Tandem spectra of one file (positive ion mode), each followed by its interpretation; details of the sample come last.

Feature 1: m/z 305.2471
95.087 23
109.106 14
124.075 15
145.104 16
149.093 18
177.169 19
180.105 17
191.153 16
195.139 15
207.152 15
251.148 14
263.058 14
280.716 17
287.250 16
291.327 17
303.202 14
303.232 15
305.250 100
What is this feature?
The ion is C20H33O2+. Much of the strong signal is not assigned to this ion. Elutes at 569 s.

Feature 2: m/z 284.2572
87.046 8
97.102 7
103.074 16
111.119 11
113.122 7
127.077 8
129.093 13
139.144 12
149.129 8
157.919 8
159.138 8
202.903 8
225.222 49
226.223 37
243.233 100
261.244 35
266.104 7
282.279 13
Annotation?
Best ion formula, uncertain: C17H34NO2+. This scan alone may not settle the call. Elutes at 570 s.
Annotated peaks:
m/z 97.102 C7H13+
m/z 103.074 C5H11O2+
m/z 159.138 C9H19O2+
m/z 225.222 C15H29O+
m/z 243.233 C15H31O2+

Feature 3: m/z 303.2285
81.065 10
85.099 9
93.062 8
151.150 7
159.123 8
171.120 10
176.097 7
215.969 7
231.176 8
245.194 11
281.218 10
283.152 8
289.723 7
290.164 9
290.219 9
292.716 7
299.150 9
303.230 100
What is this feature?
The ion is C18H32NaO2+. This ion alone may not settle the call. Elutes at 571 s.

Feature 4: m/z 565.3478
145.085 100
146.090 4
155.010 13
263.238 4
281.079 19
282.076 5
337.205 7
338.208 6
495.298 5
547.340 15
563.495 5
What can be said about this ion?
C28H54O9P+; most likely C28H53O9P as [M+H]+. No structure assigned. Elutes at 571 s.
Annotated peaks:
m/z 145.085 C7H13O3+
m/z 155.010 C3H8O5P+
m/z 263.238 C18H31O+
m/z 547.340 C28H52O8P+

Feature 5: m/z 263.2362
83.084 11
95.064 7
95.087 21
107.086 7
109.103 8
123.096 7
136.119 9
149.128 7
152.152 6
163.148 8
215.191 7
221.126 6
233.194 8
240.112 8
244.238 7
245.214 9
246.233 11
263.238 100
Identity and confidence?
Best ion formula, uncertain: C18H31O+. Elutes at 573 s.

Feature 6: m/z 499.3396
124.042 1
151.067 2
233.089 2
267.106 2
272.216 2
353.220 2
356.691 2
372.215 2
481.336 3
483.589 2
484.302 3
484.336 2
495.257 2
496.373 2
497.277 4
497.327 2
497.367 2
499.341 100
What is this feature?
Best ion formula, uncertain: C24H52O8P+. The call may need more than this one scan. Elutes at 573 s.

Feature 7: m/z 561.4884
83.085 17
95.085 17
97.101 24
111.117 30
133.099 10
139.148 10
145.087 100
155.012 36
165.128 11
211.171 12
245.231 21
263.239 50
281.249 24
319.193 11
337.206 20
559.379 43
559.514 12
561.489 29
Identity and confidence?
The ion is C36H65O4+. This scan alone may not settle the call. Elutes at 575 s.
Annotated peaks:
m/z 83.085 C6H11+
m/z 95.085 C7H11+
m/z 97.101 C7H13+
m/z 111.117 C8H15+
m/z 139.148 C10H19+
m/z 145.087 C7H13O3+
m/z 165.128 C11H17O+
m/z 263.239 C18H31O+
m/z 281.249 C18H33O2+
m/z 561.489 precursor

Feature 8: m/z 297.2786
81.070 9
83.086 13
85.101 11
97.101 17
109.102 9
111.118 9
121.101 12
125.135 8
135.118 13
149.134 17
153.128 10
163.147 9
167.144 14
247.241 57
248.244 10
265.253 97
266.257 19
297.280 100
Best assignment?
C19H37O2+; most likely C19H36O2 as [M+H]+. No structure assigned. Elutes at 577 s.
Annotated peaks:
m/z 81.070 C6H9+
m/z 83.086 C6H11+
m/z 85.101 C6H13+
m/z 97.101 C7H13+
m/z 109.102 C8H13+
m/z 121.101 C9H13+
m/z 153.128 C10H17O+
m/z 167.144 C11H19O+
m/z 247.241 C18H31+
m/z 265.253 C18H33O+
m/z 297.280 precursor

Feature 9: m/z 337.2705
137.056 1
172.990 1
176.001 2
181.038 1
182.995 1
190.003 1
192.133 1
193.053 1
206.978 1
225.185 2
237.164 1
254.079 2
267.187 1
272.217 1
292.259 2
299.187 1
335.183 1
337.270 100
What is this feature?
The ion is C19H38NaO3+. This ion alone may not settle the call. Elutes at 579 s.

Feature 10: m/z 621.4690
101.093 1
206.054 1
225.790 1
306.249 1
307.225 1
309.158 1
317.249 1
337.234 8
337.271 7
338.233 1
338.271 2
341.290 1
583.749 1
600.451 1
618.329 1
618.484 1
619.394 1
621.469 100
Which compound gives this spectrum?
Best ion formula, uncertain: C35H66NaO7+. Elutes at 581 s.
Annotated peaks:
m/z 317.249 C21H33O2+
m/z 337.234 C18H34NaO4+
m/z 621.469 precursor

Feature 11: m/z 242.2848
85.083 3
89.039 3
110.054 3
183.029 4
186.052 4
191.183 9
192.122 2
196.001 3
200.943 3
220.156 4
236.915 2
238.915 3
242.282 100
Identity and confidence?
Best ion formula, uncertain: C16H36N+. Elutes at 583 s.

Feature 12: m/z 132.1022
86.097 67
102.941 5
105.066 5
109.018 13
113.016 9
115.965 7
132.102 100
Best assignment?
Tentatively Leucine, CC(C)CC(N)C(=O)O or a related isomer (C6H13NO2, [M+H]+). Likely class: Carboxylic acids and derivatives. Elutes at 583 s.
Annotated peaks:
m/z 86.097 C5H12N+
m/z 132.102 precursor
Ranked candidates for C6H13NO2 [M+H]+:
0.50 Leucine, CC(C)CC(N)C(=O)O
0.07 Isoleucine, CCC(C)C(N)C(=O)O
0.43 not listed

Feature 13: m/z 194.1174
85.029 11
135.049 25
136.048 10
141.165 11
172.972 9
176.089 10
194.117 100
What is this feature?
Best ion formula, uncertain: C11H16NO2+. Elutes at 584 s.

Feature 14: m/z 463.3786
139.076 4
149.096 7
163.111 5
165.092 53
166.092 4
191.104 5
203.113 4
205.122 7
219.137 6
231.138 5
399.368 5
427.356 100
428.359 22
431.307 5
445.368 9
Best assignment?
Tentatively Cc1c(C)c2c(c(C)c1O)CCC(C)(CCCC(C)CCCC(C)(O)CCCC(C)(C)O)O2 or a related isomer (C29H50O4, [M+H]+). Elutes at 587 s.
Annotated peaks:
m/z 139.076 C8H11O2+
m/z 149.096 C10H13O+
m/z 163.111 C11H15O+
m/z 165.092 C10H13O2+
m/z 205.122 C13H17O2+
m/z 219.137 C14H19O2+
m/z 231.138 C15H19O2+
m/z 427.356 C29H47O2+
m/z 445.368 C29H49O3+
Ranked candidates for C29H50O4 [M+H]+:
0.37 Cc1c(C)c2c(c(C)c1O)CCC(C)(CCCC(C)CCCC(C)(O)CCCC(C)(C)O)O2
0.10 CC1=C(C)C(=O)C(CCC(C)(O)CCCC(C)CCCC(C)CCCC(C)(C)O)=C(C)C1=O
0.09 Cc1c(C)c2c(c(C)c1O)CCC(C)(CCCC(C)CC(O)CC(C)CCCC(C)(C)O)O2
0.04 Cc1c(C)c2c(c(C)c1O)CC(O)C(C)(CCCC(C)CCCC(C)CCCC(C)CO)O2 (in silico)
0.40 not listed

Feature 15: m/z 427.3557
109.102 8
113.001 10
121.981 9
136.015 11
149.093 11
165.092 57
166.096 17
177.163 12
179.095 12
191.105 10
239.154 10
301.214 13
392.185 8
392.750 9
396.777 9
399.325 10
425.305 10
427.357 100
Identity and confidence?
The ion is C29H47O2+. This scan alone may not settle the call. Elutes at 587 s.

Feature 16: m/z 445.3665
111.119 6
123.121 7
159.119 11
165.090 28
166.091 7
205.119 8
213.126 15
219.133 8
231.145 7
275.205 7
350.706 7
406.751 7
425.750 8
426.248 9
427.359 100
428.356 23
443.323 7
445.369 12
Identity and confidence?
Best ion formula, uncertain: C29H49O3+. Elutes at 588 s.
Annotated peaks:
m/z 165.090 C10H13O2+
m/z 213.126 C15H17O+
m/z 427.359 C29H47O2+
m/z 445.369 precursor
Ranked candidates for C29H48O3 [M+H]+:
0.12 b-hydroxy-4b-methyl-5a-cholest-7-ene-4a-carboxylate, CC(C)CCCC(C)C1CCC2C3=CCC4C(C)(CCC(O)C4(C)C(=O)O)C3CCC21C
0.88 not listed

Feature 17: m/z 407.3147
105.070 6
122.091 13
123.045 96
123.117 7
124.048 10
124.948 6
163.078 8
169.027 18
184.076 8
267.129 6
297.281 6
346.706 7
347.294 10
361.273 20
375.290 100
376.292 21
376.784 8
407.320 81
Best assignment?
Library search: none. No confident formula. Losses from the precursor: CH4O to 375.290, C2H6O to 361.273. Fragments with one fitting formula: 123.117 C9H15+, 105.070 C8H9+. Elutes at 592 s.

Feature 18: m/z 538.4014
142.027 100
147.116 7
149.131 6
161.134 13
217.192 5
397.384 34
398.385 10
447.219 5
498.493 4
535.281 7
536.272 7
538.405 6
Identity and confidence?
C31H57NO4P+; most likely C31H56NO4P as [M+H]+. No structure assigned. Likely class: Steroids and steroid derivatives. Elutes at 592 s.
Annotated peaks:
m/z 142.027 C2H9NO4P+
m/z 147.116 C11H15+
m/z 149.131 C11H17+
m/z 397.384 C29H49+
m/z 538.405 precursor
Ranked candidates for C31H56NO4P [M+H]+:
0.30 CCC(CCC(C)C1CCC2C3CC=C4CC(OP(=O)(O)OCCN)CCC4(C)C3CCC12C)C(C)C
0.70 not listed

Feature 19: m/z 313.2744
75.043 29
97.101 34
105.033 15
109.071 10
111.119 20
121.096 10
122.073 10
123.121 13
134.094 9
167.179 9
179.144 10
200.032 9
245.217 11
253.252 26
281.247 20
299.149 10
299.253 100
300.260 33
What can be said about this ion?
Best ion formula, uncertain: C19H37O3+. This scan alone may not settle the call. Much of the strong signal is not assigned to this ion. Elutes at 594 s.

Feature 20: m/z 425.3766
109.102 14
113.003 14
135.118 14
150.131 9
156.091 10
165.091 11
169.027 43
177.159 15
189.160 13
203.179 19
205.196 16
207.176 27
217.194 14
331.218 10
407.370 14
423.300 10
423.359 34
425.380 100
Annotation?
The ion is C30H49O+. This scan alone may not settle the call. Elutes at 594 s.

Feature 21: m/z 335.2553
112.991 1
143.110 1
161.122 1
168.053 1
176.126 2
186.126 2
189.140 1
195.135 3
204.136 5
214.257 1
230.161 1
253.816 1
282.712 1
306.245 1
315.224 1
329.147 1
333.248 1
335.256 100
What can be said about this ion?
Best ion formula, uncertain: C19H36NaO3+. This ion alone may not settle the call. Elutes at 596 s.

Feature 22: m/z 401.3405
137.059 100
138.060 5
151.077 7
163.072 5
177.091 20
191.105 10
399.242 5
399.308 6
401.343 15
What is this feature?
C27H45O2+; most likely C27H44O2 as [M+H]+. No structure assigned. Elutes at 598 s.
Annotated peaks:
m/z 137.059 C8H9O2+
m/z 177.091 C11H13O2+
m/z 191.105 C12H15O2+
m/z 401.343 precursor

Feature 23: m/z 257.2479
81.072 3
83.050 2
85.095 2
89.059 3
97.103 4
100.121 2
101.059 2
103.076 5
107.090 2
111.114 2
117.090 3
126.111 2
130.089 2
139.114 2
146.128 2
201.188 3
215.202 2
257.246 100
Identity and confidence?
The ion is C16H33O2+. Elutes at 601 s.

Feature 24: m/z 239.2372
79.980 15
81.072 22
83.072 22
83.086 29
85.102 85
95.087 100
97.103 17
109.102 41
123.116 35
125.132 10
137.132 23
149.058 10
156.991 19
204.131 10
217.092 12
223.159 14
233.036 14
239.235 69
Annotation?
Tentatively Palmitic acid, CCCCCCCCCCCCCCCC(=O)O or a related isomer (C16H32O2, [M+H-H2O]+). Elutes at 603 s.
Annotated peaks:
m/z 83.086 C6H11+
m/z 85.102 C6H13+
m/z 95.087 C7H11+
m/z 109.102 C8H13+
m/z 123.116 C9H15+
m/z 125.132 C9H17+
m/z 137.132 C10H17+
m/z 239.235 precursor
Ranked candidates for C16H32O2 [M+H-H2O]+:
0.56 Palmitic acid, CCCCCCCCCCCCCCCC(=O)O
0.44 not listed

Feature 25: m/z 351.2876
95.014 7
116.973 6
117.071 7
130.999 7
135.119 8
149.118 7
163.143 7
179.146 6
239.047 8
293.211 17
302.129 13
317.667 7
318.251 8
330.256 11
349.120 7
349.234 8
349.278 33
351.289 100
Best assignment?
The ion is C20H40NaO3+. This ion alone may not settle the call. Elutes at 606 s.

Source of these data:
Species: Mus musculus
Mass spectrometer: maXis
Preparation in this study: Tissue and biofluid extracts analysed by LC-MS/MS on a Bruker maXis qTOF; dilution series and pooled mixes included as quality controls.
Run details: material: cecum; treatment: poly I:C, Streptococcus
Data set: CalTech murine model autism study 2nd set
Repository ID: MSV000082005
